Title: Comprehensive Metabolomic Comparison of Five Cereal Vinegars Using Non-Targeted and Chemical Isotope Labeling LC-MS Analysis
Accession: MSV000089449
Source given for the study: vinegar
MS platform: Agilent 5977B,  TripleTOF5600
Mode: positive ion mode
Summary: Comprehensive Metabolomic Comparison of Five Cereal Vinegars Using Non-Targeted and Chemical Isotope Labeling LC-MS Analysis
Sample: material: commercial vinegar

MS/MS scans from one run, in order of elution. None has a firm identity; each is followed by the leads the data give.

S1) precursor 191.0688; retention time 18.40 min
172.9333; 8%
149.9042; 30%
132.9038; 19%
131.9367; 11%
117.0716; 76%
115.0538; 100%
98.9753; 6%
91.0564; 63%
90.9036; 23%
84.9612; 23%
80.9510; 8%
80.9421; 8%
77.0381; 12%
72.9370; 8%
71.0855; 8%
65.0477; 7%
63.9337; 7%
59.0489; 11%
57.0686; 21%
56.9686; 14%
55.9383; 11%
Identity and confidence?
Tentative composition C11H11O3+. This scan alone may not settle the call. Much of the strong signal is not assigned to this ion.

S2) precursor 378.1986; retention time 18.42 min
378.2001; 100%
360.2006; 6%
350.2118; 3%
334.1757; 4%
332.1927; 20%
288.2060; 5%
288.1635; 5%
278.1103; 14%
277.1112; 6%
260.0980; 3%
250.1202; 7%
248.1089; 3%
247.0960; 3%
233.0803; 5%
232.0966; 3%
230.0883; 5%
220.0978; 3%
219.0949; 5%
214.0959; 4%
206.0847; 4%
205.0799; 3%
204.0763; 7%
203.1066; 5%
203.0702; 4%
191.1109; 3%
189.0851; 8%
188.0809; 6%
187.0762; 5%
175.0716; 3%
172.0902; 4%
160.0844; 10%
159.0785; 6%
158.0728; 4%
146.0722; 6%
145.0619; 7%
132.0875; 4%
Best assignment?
Tentative composition C21H29O6+. The selected precursor is its M+1 isotope peak.

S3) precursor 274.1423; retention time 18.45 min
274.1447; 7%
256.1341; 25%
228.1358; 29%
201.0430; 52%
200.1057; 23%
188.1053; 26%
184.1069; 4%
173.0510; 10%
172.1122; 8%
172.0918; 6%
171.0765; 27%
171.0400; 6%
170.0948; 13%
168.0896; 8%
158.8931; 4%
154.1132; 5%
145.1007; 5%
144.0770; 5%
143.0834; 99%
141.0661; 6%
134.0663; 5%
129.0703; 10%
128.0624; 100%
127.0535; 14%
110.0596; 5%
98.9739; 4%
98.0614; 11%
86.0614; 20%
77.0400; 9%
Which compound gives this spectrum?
Low-mass fragments fit 172.1122 C12H14N+, 129.0703 C10H9+.

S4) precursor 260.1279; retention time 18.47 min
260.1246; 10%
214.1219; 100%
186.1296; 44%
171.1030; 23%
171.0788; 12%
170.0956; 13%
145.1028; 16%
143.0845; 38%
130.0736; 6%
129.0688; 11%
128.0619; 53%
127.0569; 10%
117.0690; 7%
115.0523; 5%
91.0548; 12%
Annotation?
Neutral losses: CH2O2 to 214.1219. Low-mass fragments fit 91.0548 C7H7+.

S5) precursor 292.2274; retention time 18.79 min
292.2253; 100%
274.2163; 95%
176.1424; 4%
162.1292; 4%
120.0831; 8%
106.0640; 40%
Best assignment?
C18H30NO2+; most likely C18H29NO2 as [M+H]+. No structure assigned. This scan alone may not settle the call. Estimated probability 0.83.
Fragment ions: m/z 292.2253 C18H30NO2+ precursor; m/z 274.2163 C18H28NO+ loss of H2O

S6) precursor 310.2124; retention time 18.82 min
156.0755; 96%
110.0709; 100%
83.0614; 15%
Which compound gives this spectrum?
[M+H]+ of C16H27N3O3; best candidate, uncertain: C10:0 N-Acyl Histidine, CCCCCCCCCC(=O)NC(Cc1cnc[nH]1)C(=O)O. Likely class: Carboxylic acids and derivatives. Estimated probability 0.61.
Fragment ions: m/z 110.0709 C5H8N3+; m/z 83.0614 C4H7N2+
Possible structures for C16H27N3O3 [M+H]+ (probability): C10:0 N-Acyl Histidine, CCCCCCCCCC(=O)NC(Cc1cnc[nH]1)C(=O)O 0.61; other 0.39

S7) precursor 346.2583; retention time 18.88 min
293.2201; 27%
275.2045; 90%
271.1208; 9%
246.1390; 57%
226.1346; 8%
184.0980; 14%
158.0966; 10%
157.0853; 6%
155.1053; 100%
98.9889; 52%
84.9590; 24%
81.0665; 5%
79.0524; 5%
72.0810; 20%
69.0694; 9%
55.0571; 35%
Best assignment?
Tentative composition C18H36NO5+.

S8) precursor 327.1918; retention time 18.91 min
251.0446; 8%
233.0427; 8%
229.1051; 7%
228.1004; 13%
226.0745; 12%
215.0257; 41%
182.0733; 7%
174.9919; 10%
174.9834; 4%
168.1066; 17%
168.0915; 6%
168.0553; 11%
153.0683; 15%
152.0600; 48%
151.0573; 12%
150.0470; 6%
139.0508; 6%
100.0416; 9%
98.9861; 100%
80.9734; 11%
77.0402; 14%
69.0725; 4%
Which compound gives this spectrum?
Tentative composition C19H28NaO3+. Much of the strong signal is not assigned to this ion.

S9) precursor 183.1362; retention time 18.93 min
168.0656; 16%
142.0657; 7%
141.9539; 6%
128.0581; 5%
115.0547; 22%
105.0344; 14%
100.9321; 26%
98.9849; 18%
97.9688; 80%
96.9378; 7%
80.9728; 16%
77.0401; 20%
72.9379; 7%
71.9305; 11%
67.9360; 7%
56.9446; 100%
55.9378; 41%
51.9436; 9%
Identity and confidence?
No annotation.

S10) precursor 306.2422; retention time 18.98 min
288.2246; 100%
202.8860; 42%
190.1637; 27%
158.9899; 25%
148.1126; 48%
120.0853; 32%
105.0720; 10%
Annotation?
Tentative composition C19H32NO2+.

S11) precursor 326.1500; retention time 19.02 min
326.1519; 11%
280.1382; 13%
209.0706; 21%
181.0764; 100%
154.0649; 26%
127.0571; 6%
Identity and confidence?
[M+H]+ of C18H19N3O3; best candidate, uncertain: Cc1nc(C(=O)NC(C(=O)O)C(C)C)cc2c1[nH]c1ccccc12. Estimated probability 0.65.
Fragment ions: m/z 326.1519 C18H20N3O3+ precursor; m/z 209.0706 C13H9N2O+; m/z 181.0764 C12H9N2+; m/z 154.0649 C11H8N+
Possible structures for C18H19N3O3 [M+H]+ (probability): Cc1nc(C(=O)NC(C(=O)O)C(C)C)cc2c1[nH]c1ccccc12 0.65; other 0.35

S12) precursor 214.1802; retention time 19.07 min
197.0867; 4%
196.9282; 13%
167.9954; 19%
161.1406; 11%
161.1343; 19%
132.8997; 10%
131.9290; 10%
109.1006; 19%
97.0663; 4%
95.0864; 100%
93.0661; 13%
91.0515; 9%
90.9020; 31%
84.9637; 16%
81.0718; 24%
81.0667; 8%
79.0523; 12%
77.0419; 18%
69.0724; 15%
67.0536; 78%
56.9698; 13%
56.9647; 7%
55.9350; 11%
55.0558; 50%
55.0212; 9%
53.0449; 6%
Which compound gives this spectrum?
C12H24NO2+; most likely C12H23NO2 as [M+H]+. No structure assigned. Much of the strong signal is not assigned to this ion.

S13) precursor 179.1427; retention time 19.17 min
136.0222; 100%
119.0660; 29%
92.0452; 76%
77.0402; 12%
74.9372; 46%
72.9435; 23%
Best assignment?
Tentative composition C12H19O+.

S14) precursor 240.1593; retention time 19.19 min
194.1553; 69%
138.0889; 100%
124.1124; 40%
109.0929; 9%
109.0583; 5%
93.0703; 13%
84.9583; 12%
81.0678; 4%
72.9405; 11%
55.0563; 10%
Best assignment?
C13H22NO3+; most likely C13H21NO3 as [M+H]+. No structure assigned.

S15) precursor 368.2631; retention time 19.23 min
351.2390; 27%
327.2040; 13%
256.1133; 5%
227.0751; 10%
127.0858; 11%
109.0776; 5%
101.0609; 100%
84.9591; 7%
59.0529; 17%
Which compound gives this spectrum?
Formula candidates: C17H38NO7+ (score 0.58, explains 37%). Top candidate: [M+NH4]+ of C17H34O7. Under C17H38NO7+: fragments: 351.2390 C17H35O7+, 101.0609 C5H9O2+. Neutral losses: NH3 to 351.2390.

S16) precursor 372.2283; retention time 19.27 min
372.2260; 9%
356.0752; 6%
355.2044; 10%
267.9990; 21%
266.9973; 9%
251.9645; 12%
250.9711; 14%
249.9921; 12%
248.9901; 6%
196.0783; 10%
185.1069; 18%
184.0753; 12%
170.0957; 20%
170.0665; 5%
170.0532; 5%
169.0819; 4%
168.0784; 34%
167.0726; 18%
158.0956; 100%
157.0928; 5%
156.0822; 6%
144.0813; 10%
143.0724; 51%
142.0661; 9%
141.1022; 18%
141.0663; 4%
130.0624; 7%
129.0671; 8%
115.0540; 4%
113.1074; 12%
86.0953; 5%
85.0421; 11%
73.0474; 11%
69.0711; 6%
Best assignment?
Tentative composition C21H30N3O3+. Estimated probability 0.51.
Fragment ions: m/z 372.2260 C21H30N3O3+ precursor; m/z 355.2044 C21H27N2O3+ loss of NH3; m/z 185.1069 C12H13N2+; m/z 184.0753 C12H10NO+; m/z 170.0957 C12H12N+; m/z 168.0784 C9H12O3+•; m/z 167.0726 C12H9N+•; m/z 158.0956 C11H12N+; m/z 156.0822 C11H10N+; m/z 144.0813 C10H10N+; m/z 143.0724 C10H9N+•; m/z 142.0661 C10H8N+; m/z 141.1022 C7H13N2O+; m/z 141.0663 C6H9N2O2+; m/z 129.0671 C5H9N2O2+; m/z 115.0540 C9H7+; m/z 113.1074 C6H13N2+; m/z 69.0711 C5H9+
